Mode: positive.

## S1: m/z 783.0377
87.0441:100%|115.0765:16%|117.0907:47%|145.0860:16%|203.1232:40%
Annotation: Small ions: 145.0860 C7H13O3+, 87.0441 C4H7O2+. tR 615 s.

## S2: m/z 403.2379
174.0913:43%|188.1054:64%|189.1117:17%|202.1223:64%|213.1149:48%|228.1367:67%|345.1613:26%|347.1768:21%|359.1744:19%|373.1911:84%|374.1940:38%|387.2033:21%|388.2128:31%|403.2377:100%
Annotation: Possibly a dimer of the ion at 202.1223. Precursor loses C4H8 to 347.1768. tR 484 s.

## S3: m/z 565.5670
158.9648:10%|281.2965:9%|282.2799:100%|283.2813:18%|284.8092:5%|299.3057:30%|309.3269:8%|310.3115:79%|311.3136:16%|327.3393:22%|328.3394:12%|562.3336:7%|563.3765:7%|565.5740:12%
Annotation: Tentative composition C36H73N2O2+. The call may need more than this one scan. tR 635 s.

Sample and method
Species: Mus musculus
Mass spectrometer: maXis
Preparation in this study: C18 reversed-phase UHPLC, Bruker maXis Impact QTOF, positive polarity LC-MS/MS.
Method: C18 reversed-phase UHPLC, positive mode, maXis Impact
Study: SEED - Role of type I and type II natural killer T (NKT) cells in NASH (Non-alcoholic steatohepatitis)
Keywords: metabolomics, Non-alcoholic steatohepatitis
